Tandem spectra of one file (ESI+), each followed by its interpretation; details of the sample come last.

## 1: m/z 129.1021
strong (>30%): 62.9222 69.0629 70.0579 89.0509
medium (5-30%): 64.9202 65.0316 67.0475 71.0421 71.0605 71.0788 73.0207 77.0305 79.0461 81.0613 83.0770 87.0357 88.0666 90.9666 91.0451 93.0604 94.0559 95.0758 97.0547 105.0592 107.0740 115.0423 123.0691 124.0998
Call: Best ion formula, uncertain: C6H13N2O+. Some main peaks are unassigned, so the spectrum may be mixed. Retention time: 4.2 min.

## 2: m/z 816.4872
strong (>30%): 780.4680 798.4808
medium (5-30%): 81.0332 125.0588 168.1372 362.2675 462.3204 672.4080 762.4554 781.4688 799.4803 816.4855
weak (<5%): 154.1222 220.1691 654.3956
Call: Tentatively Azaspiracid-34, C=C(CC12CC(C)CC(O1)C1OC3(CC1O2)NCC(C)CC3C)C1OC(O)(C(O)C2CC3OC4(CCC5(CC=CC(CCC(=O)O)O5)O4)C(C)CC3O2)C(C)CC1C (C45H69NO12, [M+H]+). Retention time: 5.2 min.
Chance of each structure for C45H69NO12 [M+H]+: Azaspiracid-34, C=C(CC12CC(C)CC(O1)C1OC3(CC1O2)NCC(C)CC3C)C1OC(O)(C(O)C2CC3OC4(CCC5(CC=CC(CCC(=O)O)O5)O4)C(C)CC3O2)C(C)CC1C, p=0.67 | other, p=0.33
Annotated peaks: 816.4855: precursor | 798.4808: C45H68NO11+ loss of H2O | 780.4680: C45H66NO10+ loss of 2 H2O | 462.3204: C27H44NO5+ | 220.1691: C14H22NO+ | 154.1222: C9H16NO+ | 125.0588: C7H9O2+ | 81.0332: C5H5O+

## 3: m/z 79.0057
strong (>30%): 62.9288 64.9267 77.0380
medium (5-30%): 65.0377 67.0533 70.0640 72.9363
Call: Reads as inorganic or metal-containing ion. Retention time: 0.8 min.

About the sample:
MS platform: 6540 Q-TOF LC/MS
Preparation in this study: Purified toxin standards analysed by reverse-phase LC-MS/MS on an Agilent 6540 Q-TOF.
Run type: standard
Material: azaspiracid AZA-34
Data set: MetaboLights MTBLS599 - GNPS Marine toxins spectral database for dereplication purpose
Keywords: GNPS Metabolomics MetaboLights
